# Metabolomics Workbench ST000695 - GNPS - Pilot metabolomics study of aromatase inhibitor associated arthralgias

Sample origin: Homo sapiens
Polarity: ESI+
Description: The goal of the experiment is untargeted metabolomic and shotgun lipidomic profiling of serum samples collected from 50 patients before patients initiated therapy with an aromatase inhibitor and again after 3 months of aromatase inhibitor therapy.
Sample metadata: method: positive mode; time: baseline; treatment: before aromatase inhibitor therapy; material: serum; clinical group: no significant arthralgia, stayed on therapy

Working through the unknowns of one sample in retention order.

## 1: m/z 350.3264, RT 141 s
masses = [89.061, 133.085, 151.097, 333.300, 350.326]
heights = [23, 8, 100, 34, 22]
ann = ["", "", "C6H15O4+ (C13H29N lost)", "C19H41O4+ (NH3 lost)", "C19H44NO4+ (precursor)"]
Call: Tentatively 2-[2-(2-tridecoxyethoxy)ethoxy]ethanol, CCCCCCCCCCCCCOCCOCCOCCO or a related isomer (C19H40O4, [M+NH4]+). Class: Organooxygen compounds. Estimated probability 0.51.
Candidates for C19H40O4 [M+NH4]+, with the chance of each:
- 2-[2-(2-tridecoxyethoxy)ethoxy]ethanol, CCCCCCCCCCCCCOCCOCCOCCO: 51%
- something else: 49%

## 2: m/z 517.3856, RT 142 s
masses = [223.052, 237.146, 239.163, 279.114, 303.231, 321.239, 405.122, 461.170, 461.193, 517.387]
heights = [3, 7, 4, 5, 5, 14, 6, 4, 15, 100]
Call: Tentative composition C30H54NaO5+.

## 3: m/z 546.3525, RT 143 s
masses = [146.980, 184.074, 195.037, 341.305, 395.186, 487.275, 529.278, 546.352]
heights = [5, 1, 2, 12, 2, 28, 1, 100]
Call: Composition C26H54NNaO7P+; not identified further. A better scan would help confirm this.

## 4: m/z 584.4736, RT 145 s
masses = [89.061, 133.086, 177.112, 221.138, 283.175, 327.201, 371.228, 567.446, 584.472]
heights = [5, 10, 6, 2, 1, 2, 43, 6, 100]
ann = ["C4H9O2+", "C6H13O3+", "C8H17O4+", "", "", "C14H31O8+", "C16H35O9+", "C30H63O9+ (NH3 lost)", "C30H66NO9+ (precursor)"]
Call: Tentatively CCCCCCCCCCCCCCOCCOCCOCCOCCOCCOCCOCCOCCO or a related isomer (C30H62O9, [M+NH4]+). Class: Organooxygen compounds. Estimated probability 0.51.
Candidates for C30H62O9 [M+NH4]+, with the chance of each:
- CCCCCCCCCCCCCCOCCOCCOCCOCCOCCOCCOCCOCCO: 39%
- CCCCCCCCCCCCC(C)OCCOCCOCCOCCOCCOCCOCCOCCO (in silico): 5%
- something else: 56%

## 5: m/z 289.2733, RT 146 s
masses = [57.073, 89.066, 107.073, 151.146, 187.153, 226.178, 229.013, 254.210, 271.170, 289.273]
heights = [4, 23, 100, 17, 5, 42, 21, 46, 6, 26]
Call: Tentative composition C17H37O3+. A better scan would help confirm this. Some main peaks are unassigned, so the spectrum may be mixed.

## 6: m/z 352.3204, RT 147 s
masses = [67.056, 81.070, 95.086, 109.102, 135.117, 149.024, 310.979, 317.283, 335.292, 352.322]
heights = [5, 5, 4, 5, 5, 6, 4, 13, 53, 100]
ann = ["", "C6H9+", "C7H11+", "C8H13+", "C10H15+", "", "", "C22H37O+ (H2O + NH3 lost)", "C22H39O2+ (NH3 lost)", "C22H42NO2+ (precursor)"]
Call: Composition C22H42NO2+; not identified further. A better scan would help confirm this. Estimated probability 0.94.

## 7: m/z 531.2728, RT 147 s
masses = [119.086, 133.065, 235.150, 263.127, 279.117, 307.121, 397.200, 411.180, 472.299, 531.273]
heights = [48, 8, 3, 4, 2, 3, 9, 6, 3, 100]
ann = ["C9H11+", "C9H9O+", "C18H19+", "C15H19O4+", "", "", "C24H29O5+ (C9H10O lost)", "C24H27O6+ (C9H12 lost)", "", "C33H39O6+ (precursor)"]
Call: Tentative composition C33H39O6+. Another ion of the same compound would help confirm this. Estimated probability 0.81.

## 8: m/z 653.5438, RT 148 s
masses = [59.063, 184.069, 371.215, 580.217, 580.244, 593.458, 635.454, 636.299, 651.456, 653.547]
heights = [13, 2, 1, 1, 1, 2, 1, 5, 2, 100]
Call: Tentative composition C38H73N2O6+. Another ion of the same compound would help confirm this.

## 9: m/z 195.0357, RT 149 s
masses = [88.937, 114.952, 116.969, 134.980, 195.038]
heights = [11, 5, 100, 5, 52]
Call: Likely inorganic or metal-containing ion. Estimated probability 0.80.

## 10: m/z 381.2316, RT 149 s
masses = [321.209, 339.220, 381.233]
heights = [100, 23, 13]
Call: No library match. No formula scored well. Mass differences fit C2H2O to 339.220, C2H4O2 to 321.209.

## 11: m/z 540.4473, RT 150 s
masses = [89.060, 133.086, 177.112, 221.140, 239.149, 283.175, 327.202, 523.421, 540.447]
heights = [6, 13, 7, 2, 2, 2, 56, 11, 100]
ann = ["", "", "", "", "", "", "C14H31O8+", "C28H59O8+ (NH3 lost)", "C28H62NO8+ (precursor)"]
Call: Ion C28H62NO8+, likely [M+NH4]+ of C28H58O8; structure open. Estimated probability 0.87.
Candidates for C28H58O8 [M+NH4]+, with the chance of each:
- CCCCCCCCCCCCCCOCCOCCOCCOCCOCCOCCOCCO: 26%
- CCCCCCCCCCCCC(C)OCCOCCOCCOCCOCCOCCOCCO (in silico): 6%
- something else: 68%

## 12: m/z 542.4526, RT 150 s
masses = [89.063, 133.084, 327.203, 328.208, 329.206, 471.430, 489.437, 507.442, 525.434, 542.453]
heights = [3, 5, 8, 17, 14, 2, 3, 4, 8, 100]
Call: Tentative composition C28H62NO8+. What was isolated is the M+2 isotope of that ion.

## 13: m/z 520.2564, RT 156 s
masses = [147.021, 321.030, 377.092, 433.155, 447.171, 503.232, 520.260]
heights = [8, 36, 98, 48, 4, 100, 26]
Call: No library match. Tentative formulas, best first: C28H39KN3O4+ (score 0.84, explains 97%). If right, neutral C28H39N3O4, [M+K]+. Under C28H39KN3O4+: fragments: 503.232 C28H36KN2O4+, 433.155 C23H26KN2O4+, 377.092 C19H18KN2O4+, 321.030 C15H10KN2O4+, 147.021 C7H8KO+. Mass differences fit NH3 to 503.232.

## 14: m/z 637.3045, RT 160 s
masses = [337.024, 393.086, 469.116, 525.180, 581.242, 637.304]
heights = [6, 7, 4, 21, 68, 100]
ann = ["", "C15H23O8P2+", "C21H27O8P2+ (C12H24 lost)", "C25H35O8P2+ (C8H16 lost)", "C29H43O8P2+ (C4H8 lost)", "C33H51O8P2+ (precursor)"]
Call: Tentative composition C33H51O8P2+. Another ion of the same compound would help confirm this. Estimated probability 0.76.

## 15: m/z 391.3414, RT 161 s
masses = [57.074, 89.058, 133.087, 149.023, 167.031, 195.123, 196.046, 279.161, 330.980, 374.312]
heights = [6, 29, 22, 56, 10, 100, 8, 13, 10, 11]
ann = ["", "", "", "", "", "C8H19O5+ (C14H28 lost)", "", "", "", ""]
Call: Ion C22H47O5+, likely [M+H]+ of C22H46O5; structure open. Class: Organooxygen compounds. Estimated probability 0.90.
Candidates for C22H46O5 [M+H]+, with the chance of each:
- 2-[2-[2-(2-tetradecoxyethoxy)ethoxy]ethoxy]ethanol, CCCCCCCCCCCCCCOCCOCCOCCOCCO: 38%
- CCCCCCCCCCCCC(C)OCCOCCOCCOCCO (in silico): 3%
- something else: 59%

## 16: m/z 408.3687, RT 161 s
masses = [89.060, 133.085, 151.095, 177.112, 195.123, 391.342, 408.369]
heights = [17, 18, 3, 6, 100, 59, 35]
ann = ["", "", "", "", "C8H19O5+", "C22H47O5+ (NH3 lost)", "C22H50NO5+ (precursor)"]
Call: Tentatively 2-[2-[2-(2-tetradecoxyethoxy)ethoxy]ethoxy]ethanol, CCCCCCCCCCCCCCOCCOCCOCCOCCO or a related isomer (C22H46O5, [M+NH4]+). Class: Organooxygen compounds. Estimated probability 0.51.
Candidates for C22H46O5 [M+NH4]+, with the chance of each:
- 2-[2-[2-(2-tetradecoxyethoxy)ethoxy]ethoxy]ethanol, CCCCCCCCCCCCCCOCCOCCOCCOCCO: 51%
- something else: 49%

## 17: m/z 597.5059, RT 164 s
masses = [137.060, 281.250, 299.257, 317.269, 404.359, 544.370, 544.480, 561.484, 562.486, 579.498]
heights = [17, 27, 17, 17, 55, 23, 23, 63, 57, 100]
ann = ["C8H9O2+", "C18H33O2+", "C18H35O3+", "C18H37O4+", "", "", "", "C36H65O4+ (2 H2O lost)", "", "C36H67O5+ (H2O lost)"]
Call: Tentative composition C36H69O6+. Another ion of the same compound would help confirm this. Estimated probability 0.60.

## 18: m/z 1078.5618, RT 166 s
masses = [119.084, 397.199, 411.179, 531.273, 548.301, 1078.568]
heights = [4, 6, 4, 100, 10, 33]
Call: Tentative composition C66H80NO12+. Another ion of the same compound would help confirm this. Some main peaks are unassigned, so the spectrum may be mixed.

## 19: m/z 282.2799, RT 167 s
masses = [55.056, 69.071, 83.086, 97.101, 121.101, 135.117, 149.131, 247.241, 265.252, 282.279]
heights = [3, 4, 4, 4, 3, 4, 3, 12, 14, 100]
ann = ["", "C5H9+", "C6H11+ (C12H25NO lost)", "C7H13+ (C11H23NO lost)", "C9H13+ (C9H23NO lost)", "C10H15+ (C8H21NO lost)", "C11H17+ (C7H19NO lost)", "C18H31+ (H2O + NH3 lost)", "C18H33O+ (NH3 lost)", "C18H36NO+ (precursor)"]
Call: A weak lead: FA 18:1 amide, C18H35NO, [M+H]+. Estimated probability 0.54.

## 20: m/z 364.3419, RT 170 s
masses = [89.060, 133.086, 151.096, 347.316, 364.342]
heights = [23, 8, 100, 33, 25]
ann = ["", "", "C6H15O4+", "C20H43O4+ (NH3 lost)", "C20H46NO4+ (precursor)"]
Call: Likely 2-[2-(2-tetradecoxyethoxy)ethoxy]ethanol, CCCCCCCCCCCCCCOCCOCCOCCO or a close isomer (C20H42O4, [M+NH4]+). Class: Organooxygen compounds. Estimated probability 0.72.
Candidates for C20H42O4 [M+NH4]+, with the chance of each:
- 2-[2-(2-tetradecoxyethoxy)ethoxy]ethanol, CCCCCCCCCCCCCCOCCOCCOCCO: 72%
- something else: 28%

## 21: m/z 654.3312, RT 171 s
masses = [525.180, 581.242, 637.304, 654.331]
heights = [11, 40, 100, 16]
ann = ["C25H35O8P2+ (C8H19N lost)", "C29H43O8P2+ (C4H11N lost)", "C33H51O8P2+ (NH3 lost)", "C33H54NO8P2+ (precursor)"]
Call: Tentative composition C33H54NO8P2+. Estimated probability 0.51.
Candidates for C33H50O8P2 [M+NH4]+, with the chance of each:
- CC(C)(C)c1ccc(OP2(=O)OCC3(CO2)COP(=O)(Oc2ccc(C(C)(C)C)cc2C(C)(C)C)OC3)c(C(C)(C)C)c1: 38%
- something else: 62%

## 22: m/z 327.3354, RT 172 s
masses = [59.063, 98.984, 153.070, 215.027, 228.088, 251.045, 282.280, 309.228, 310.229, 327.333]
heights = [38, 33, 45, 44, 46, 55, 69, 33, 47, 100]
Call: Tentative composition C20H43N2O+. This spectrum alone may not be enough to confirm it.

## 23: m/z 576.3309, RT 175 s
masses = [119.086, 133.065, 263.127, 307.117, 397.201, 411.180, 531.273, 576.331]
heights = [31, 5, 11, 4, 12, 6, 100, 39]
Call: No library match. Tentative formulas, best first: C35H46NO6+ (score 0.17, explains 100%); C28H51NO9P+ (score 0.11, explains 100%). Mass differences fit C2H7N to 531.273. Low-mass fragments fit 119.086 C9H11+.

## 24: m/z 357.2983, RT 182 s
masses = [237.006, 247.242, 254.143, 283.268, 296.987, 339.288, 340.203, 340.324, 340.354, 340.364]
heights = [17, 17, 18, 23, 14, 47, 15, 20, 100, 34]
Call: Tentative composition C21H41O4+.

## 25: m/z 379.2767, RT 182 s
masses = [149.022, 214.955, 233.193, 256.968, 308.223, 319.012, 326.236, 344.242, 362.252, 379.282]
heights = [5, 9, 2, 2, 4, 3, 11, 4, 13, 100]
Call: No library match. No formula scored well. Mass differences fit NH3 to 362.252, H2O + NH3 to 344.242.

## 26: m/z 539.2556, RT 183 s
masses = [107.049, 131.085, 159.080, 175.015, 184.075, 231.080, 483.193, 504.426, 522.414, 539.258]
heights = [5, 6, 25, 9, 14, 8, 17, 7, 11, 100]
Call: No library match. No formula scored well. Mass differences fit C4H8 to 483.193.

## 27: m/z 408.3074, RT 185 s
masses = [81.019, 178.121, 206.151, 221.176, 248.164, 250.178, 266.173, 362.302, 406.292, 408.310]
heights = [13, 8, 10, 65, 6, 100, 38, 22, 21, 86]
ann = ["CH5O4+", "", "", "C11H25O4+ (C13H17N lost)", "C15H22NO2+ (C9H20O2 lost)", "C15H24NO2+ (C9H18O2 lost)", "C15H24NO3+ (C9H18O lost)", "", "", "C24H42NO4+ (precursor)"]
Call: Tentative composition C24H42NO4+. A better scan would help confirm this. Estimated probability 0.66.

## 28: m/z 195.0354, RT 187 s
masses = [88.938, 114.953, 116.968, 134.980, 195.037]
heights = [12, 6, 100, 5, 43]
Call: Likely inorganic or metal-containing ion. Estimated probability 0.80.

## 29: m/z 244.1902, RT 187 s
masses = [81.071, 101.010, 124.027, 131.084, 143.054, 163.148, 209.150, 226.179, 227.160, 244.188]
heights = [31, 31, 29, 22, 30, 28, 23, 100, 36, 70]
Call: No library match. No formula scored well. Mass differences fit H2O to 226.179. Low-mass fragments fit 81.071 C6H9+.

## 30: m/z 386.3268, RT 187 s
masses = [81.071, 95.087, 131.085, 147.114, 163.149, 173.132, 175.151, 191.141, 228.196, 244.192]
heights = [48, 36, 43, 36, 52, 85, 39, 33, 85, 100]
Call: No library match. Tentative formulas, best first: C22H44NO4+ (score 0.64, explains 64%). Under C22H44NO4+: fragments: 244.192 C13H26NO3+, 228.196 C13H26NO2+, 173.132 C13H17+, 163.149 C12H19+, 131.085 C10H11+, 95.087 C7H11+, 81.071 C6H9+.

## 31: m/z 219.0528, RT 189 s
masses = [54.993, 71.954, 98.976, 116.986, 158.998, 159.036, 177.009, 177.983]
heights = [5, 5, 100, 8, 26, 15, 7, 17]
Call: Likely metal adduct ion. Estimated probability 0.60.

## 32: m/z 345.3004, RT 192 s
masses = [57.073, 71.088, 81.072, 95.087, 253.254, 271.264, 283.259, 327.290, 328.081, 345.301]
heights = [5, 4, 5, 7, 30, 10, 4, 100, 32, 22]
ann = ["", "", "", "", "C17H33O+ (C3H8O3 lost)", "C17H35O2+ (C3H6O2 lost)", "", "C20H39O3+ (H2O lost)", "", "C20H41O4+ (precursor)"]
Call: Ion C20H41O4+, likely [M+H]+ of C20H40O4; structure open. Class: Glycerolipids. A better scan would help confirm this. Estimated probability 0.87.

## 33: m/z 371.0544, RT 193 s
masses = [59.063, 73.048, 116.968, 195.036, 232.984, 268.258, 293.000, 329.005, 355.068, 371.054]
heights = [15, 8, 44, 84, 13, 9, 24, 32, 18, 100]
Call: Likely metal adduct ion. A better scan would help confirm this. Estimated probability 0.76.

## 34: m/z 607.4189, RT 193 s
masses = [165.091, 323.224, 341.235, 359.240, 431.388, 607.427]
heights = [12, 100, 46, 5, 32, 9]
ann = ["C10H13O2+", "C19H31O4+", "C19H33O5+", "", "C29H51O2+ (C6H8O6 lost)", "C35H59O8+ (precursor)"]
Call: Tentative composition C35H59O8+. Another ion of the same compound would help confirm this. Estimated probability 0.76.
